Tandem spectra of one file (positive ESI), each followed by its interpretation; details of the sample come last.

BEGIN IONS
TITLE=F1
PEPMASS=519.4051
123.0809 100 C8H11O+
459.3842 32 C30H51O3+
519.4055 18 precursor
95.0855 10 C7H11+
319.3025 10 C22H39O+
460.3872 7
379.3200 7 C24H43O3+
124.0842 5
81.0335 4 C5H5O+
151.1113 3
223.2055 3
141.0907 3
165.1288 2
459.4388 2
81.0704 2
320.3005 2
123.1183 2
485.3990 2
END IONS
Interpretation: C32H55O5+; most likely C32H54O5 as [M+H]+. No structure assigned. Estimated probability 0.77. RT = 15.6 min

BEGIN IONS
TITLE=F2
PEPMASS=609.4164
451.3223 100 C30H43O3+
95.0862 47 C7H11+
469.3336 33 C30H45O4+
452.3267 17
123.0807 17 C8H11O+
119.0865 16 C9H11+
423.3278 15 C29H43O2+
215.1433 13 C15H19O+
123.1178 10
133.1008 9
433.3122 8 C30H41O2+
189.1266 7
219.1382 7 C14H19O2+
161.0966 7 C11H13O+
149.0981 7
173.1333 7 C13H17+
159.1173 7
147.1172 7
END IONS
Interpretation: C38H57O6+; most likely C38H56O6 as [M+H]+. No structure assigned. Estimated probability 0.83. RT = 15.7 min

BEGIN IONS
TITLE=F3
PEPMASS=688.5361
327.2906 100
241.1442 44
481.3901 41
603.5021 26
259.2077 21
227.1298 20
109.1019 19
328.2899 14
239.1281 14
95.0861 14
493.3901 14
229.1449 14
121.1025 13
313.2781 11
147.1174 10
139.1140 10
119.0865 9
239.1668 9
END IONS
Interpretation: Ranked ion formulas (unconfirmed): C38H74NO9+ (score 0.60, explains 88%). If right, neutral C38H73NO9, [M+H]+. Assuming C38H74NO9+: main product ions: 481.3901 C29H53O5+, 327.2906 C20H39O3+, 259.2077 C18H27O+, 241.1442 C13H21O4+, 239.1281 C13H19O4+, 229.1449 C12H21O4+, 227.1298 C12H19O4+, 119.0865 C9H11+, 109.1019 C8H13+, 95.0861 C7H11+. RT = 15.5 min

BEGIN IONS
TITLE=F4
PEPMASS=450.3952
415.3594 100 C28H47O2+
151.0761 43 C9H11O2+
416.3623 22
191.1073 7 C12H15O2+
205.1232 4
177.0920 3
149.0965 3
152.0796 3
433.3692 3
219.1400 2
397.3483 2
163.0753 2
161.0969 2
187.1136 2
165.0929 1
289.2163 1
111.1180 1
233.1531 1
END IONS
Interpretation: C28H52NO3+; most likely C28H48O3 as [M+NH4]+. No structure assigned. Estimated probability 0.88. RT = 15.6 min

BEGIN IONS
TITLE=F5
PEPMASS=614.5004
313.2746 100 C19H37O3+
507.4062 84
307.2261 46 C19H31O3+
233.1903 42 C16H25O+
545.4579 32
467.3740 30 C28H51O5+
215.1799 17 C16H23+
508.4089 15
323.2216 14 C19H31O4+
249.1852 13 C16H25O2+
149.1336 12
135.1171 12
95.0864 11 C7H11+
563.4752 11
239.2359 10
109.1009 10 C8H13+
123.1175 10
121.1018 10
END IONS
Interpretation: Tentative composition C35H68NO7+. RT = 16.0 min

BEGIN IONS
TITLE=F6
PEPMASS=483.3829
483.3847 100 precursor
423.3626 73 C30H47O+
205.1953 63 C15H25+
395.3688 30 C29H47+
245.2267 27 C18H29+
191.1802 22 C14H23+
219.1749 19 C15H23O+
424.3678 19
405.3547 18 C30H45+
189.1646 15 C14H21+
175.1103 14
123.1181 14
149.1311 14
411.3703 12
219.2113 12 C16H27+
429.3755 12 C29H49O2+
135.1179 11
121.1001 10
END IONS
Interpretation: C32H51O3+; most likely C32H50O3 as [M+H]+. No structure assigned. Estimated probability 0.85. RT = 16.3 min

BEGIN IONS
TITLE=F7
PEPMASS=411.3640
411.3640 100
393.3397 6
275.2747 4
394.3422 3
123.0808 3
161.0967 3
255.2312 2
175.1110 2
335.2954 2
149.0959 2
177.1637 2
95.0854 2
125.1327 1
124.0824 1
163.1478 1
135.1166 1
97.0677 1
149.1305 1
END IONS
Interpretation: Tentative composition C29H47O+. A better scan would help confirm this. RT = 15.6 min

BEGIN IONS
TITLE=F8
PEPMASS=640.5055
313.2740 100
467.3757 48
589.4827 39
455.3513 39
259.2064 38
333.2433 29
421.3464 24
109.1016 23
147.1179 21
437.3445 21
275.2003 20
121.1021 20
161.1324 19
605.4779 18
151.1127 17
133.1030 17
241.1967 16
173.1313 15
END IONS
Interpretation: Ranked ion formulas (unconfirmed): C39H66N3O4+ (score 0.13, explains 88%). By mass alone: 151.1127 C10H15O+, 109.1016 C8H13+. RT = 16.3 min

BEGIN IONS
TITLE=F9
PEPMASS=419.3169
149.0240 100 C8H5O3+
85.1019 18 C6H13+
127.1481 15 C9H19+
275.1656 9 C17H23O3+
150.0283 6
71.0872 5
167.0338 5 C8H7O4+
293.1731 2
128.1532 2
401.3474 2
126.1417 1
97.0999 1
123.0481 1
95.0858 1
END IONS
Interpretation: Tentatively Diisononyl phthalate, CC(C)CCCCCCOC(=O)c1ccccc1C(=O)OCCCCCCC(C)C or a related isomer (C26H42O4, [M+H]+). Class: Benzene and substituted derivatives. Estimated probability 0.55. RT = 15.8 min.
Ranked candidates for C26H42O4 [M+H]+: Diisononyl phthalate, CC(C)CCCCCCOC(=O)c1ccccc1C(=O)OCCCCCCC(C)C: 55%; Bis(3,5,5-trimethylhexyl) phthalate, CC(CCOC(=O)c1ccccc1C(=O)OCCC(C)CC(C)(C)C)CC(C)(C)C: 8%; something else: 37%

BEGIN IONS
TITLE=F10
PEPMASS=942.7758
463.3813 100 C29H51O4+
445.3697 27 C29H49O3+
464.3838 21
177.0921 9 C11H13O2+
446.3728 5
427.3597 4
139.0766 3
167.0711 2
480.4092 2
399.3629 1
417.3734 1
197.0804 1
403.3581 1
END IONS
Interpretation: C58H104NO8+; most likely C29H50O4 as [2M+NH4]+. No structure assigned. Another ion of the same compound would help confirm this. Estimated probability 0.82. RT = 16.2 min

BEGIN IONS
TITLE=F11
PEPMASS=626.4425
451.3222 100 C30H43O3+
95.0864 41 C7H11+
469.3317 38 C30H45O4+
179.1074 29 C11H15O2+
335.2617 21 C24H33N+•
452.3251 17
491.3727 16 C30H51O5+
133.1029 12
123.1181 12
151.1143 11
297.2398 10
135.1171 9
609.4170 9 C38H57O6+
123.0817 9 C8H11O+
591.4113 8
149.1314 8
215.1445 8 C15H19O+
261.2200 8
END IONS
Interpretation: Tentative composition C38H60NO6+. Estimated probability 0.61. RT = 15.7 min

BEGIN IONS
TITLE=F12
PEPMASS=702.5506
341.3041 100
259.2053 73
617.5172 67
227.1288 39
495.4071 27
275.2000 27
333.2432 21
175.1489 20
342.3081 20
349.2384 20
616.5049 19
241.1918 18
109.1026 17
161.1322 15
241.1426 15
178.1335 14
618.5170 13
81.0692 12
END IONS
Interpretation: By mass alone: 109.1026 C8H13+. RT = 15.9 min

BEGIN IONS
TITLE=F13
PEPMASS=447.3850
447.3850 100 precursor
411.3654 14 C29H47O+
393.3540 10 C29H45+
181.0866 6 C10H13O3+
412.3676 6
429.3723 5 C29H49O2+
431.3545 4 C28H47O3+
139.0774 4
394.3535 3
413.3393 2
430.3684 2
151.0736 2
121.0670 1
429.3346 1
223.1370 1
383.3626 1
95.0875 1
97.0991 1
END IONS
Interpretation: C29H51O3+; most likely C29H50O3 as [M+H]+. No structure assigned. A better scan would help confirm this. Estimated probability 0.80. RT = 15.9 min.
Ranked candidates for C29H50O3 [M+H]+: Cc1c(O)c(C)c2c(c1CO)OC(C)(CCCC(C)CCCC(C)CCCC(C)C)CC2: 7%; CC1=C(C)C2=C(CCC(C)(CCCC(C)CCCC(C)CCCC(C)C)O2)C(C)(O)C1=O: 4%; something else: 89%

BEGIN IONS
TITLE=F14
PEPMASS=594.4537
437.3434 100 C30H45O2+
419.3324 33 C30H43O+
438.3482 17
123.0813 12 C8H11O+
95.0873 10
201.1628 9
420.3356 7
159.1197 6
336.1816 6
280.1179 5
187.1468 5
262.1076 5 C14H16NO4+
173.1323 5 C13H17+
205.1599 4 C14H21O+
213.1673 4
255.2125 4 C19H27+
199.1478 4 C15H19+
145.1010 4 C11H13+
END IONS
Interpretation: Tentative composition C38H60NO4+. Estimated probability 0.57. RT = 16.0 min

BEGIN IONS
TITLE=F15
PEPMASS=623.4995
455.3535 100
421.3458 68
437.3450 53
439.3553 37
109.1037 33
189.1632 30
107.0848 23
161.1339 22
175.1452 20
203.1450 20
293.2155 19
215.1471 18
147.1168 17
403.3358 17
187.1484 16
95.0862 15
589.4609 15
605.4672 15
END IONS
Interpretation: The ion is C36H67N2O6+. Another ion of the same compound would help confirm this. RT = 16.3 min

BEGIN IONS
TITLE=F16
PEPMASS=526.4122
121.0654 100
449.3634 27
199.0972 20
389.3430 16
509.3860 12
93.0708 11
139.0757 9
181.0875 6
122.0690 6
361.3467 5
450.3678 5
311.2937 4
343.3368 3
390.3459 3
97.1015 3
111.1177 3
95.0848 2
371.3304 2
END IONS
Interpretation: Losses from the precursor: NH3 to 509.3860. By mass alone: 93.0708 C7H9+. RT = 15.6 min

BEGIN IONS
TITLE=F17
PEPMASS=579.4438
191.1808 100 C14H23+
439.3569 70 C30H47O2+
151.1119 70 C10H15O+
123.0801 59 C8H11O+
579.4394 56 precursor
219.2092 48
387.3267 42 C26H43O2+
121.1014 39
147.1182 38
189.1641 35 C14H21+
421.3506 34 C30H45O+
139.0381 32
149.1339 29
135.1168 29
95.0855 29 C7H11+
121.0284 27 C7H5O2+
119.0857 27 C9H11+
359.2961 25 C24H39O2+
END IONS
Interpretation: Tentative composition C38H59O4+. Estimated probability 0.64. RT = 16.3 min

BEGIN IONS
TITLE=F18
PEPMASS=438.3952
175.1491 100
193.1591 50 C13H21O+
135.1173 16
133.1018 15
176.1513 9
119.0856 8 C9H11+
123.0804 7 C8H11O+
95.0854 5 C7H11+
123.1194 5
194.1639 5
109.1011 4 C8H13+
361.3078 4
281.2493 3
421.3450 3
136.1208 2
107.0853 2
419.3276 2
149.1324 1
END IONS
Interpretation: C27H52NO3+; most likely C27H48O3 as [M+NH4]+. No structure assigned. Estimated probability 0.89. RT = 16.0 min

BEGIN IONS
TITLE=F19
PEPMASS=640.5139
239.1289 100 C13H19O4+
313.2740 49 C19H37O3+
349.2395 35 C21H33O4+
605.4797 35 C37H65O6+
587.4678 31 C37H63O5+
275.2019 23 C18H27O2+
495.3695 16 C29H51O6+
507.4069 12 C31H55O5+
137.0960 10 C9H13O+
606.4795 8
588.4710 7
95.0869 7 C7H11+
240.1307 7
423.3488 5 C26H47O4+
111.0820 5
151.1130 5 C10H15O+
119.0861 5 C9H11+
109.1016 5 C8H13+
END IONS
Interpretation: Tentative composition C37H70NO7+. RT = 15.5 min

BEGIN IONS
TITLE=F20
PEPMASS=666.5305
337.2751 100 C21H37O3+
491.3780 87 C30H51O5+
615.5046 81
531.4077 80
335.2590 44 C21H35O3+
597.4898 35
261.2230 33 C18H29O+
277.2187 22 C18H29O2+
351.2574 20 C24H33NO+•
616.5065 18
135.1173 18
109.1007 17 C8H13+
613.4832 17 C39H65O5+
95.0867 16 C7H11+
163.1512 15
243.2108 13 C18H27+
532.4061 12
492.3774 12
END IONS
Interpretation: Tentative composition C39H72NO7+. RT = 16.2 min

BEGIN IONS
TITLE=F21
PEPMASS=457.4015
457.4024 100 precursor
439.3951 89 C31H51O+
439.3567 77
191.1806 35 C14H23+
441.3690 24
207.1784 23
440.3675 19
109.1017 19 C8H13+
205.1964 18 C15H25+
95.0851 18 C7H11+
217.1973 17 C16H25+
123.1154 16
440.3928 16
203.1786 15
161.1302 14
177.1653 14 C13H21+
423.3628 14 C30H47O+
135.1178 13
END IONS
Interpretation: C31H53O2+; most likely C31H52O2 as [M+H]+. No structure assigned. Class: Prenol lipids. Estimated probability 0.76. RT = 15.7 min

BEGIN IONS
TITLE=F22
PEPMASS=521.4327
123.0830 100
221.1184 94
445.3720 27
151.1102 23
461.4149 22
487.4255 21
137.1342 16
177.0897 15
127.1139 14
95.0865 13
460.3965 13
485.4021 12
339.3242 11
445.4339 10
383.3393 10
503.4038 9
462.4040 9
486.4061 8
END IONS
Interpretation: Tentative composition C31H57N2O4+. A better scan would help confirm this. RT = 16.2 min

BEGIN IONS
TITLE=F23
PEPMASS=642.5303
507.4062 100
313.2746 80 C19H37O3+
467.3748 59 C28H51O5+
351.2539 40 C21H35O4+
589.4849 28 C37H65O5+
277.2167 23 C18H29O2+
508.4092 18
229.1442 13 C12H21O4+
607.4929 13 C37H67O6+
269.1747 13 C15H25O4+
314.2791 12
468.3783 9
227.1280 9 C12H19O4+
590.4853 7
151.1121 7 C10H15O+
259.2046 6
109.1015 6 C8H13+
95.0853 6 C7H11+
END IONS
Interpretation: C37H72NO7+; most likely C37H68O7 as [M+NH4]+. No structure assigned. Estimated probability 0.74. RT = 16.1 min

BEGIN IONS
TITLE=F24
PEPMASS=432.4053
397.3683 100 C25H49O3+
323.3323 51 C22H43O+
415.3803 33 C25H51O4+
398.3710 21
324.3348 10
95.0865 10 C7H11+
305.3201 9 C22H41+
341.3408 9 C22H45O2+
123.1161 7
97.1010 7 C7H13+
416.3809 6
335.3318 6 C23H43O+
137.1330 6 C10H17+
109.1011 6 C8H13+
111.1170 5 C8H15+
85.1014 4 C6H13+
125.1334 4
83.0865 3
END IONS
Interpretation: A weak lead: MG 22:0, C25H50O4, [M+NH4]+. Estimated probability 0.63. RT = 15.7 min

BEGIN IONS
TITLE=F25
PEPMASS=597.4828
264.1236 100 C14H18NO4+
338.1967 35
282.1340 30 C14H20NO5+
192.1389 10 C12H18NO+
165.1281 9 C11H17O+
265.1269 8
439.3561 5 C25H47N2O4+
190.1219 4
163.1115 4
236.1303 4
123.0801 4
339.2006 4
215.1802 4
95.0849 4
307.2257 4
421.3502 3
421.3558 3
191.1845 3
END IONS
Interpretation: Tentative composition C34H65N2O6+. Estimated probability 0.68. RT = 16.1 min

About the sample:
Source given for the study: eudicotyledons
Mass spectrometer: Maxis II q-TOF
Preparation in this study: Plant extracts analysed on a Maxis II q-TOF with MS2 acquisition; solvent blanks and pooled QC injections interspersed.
Project: Various plant parts
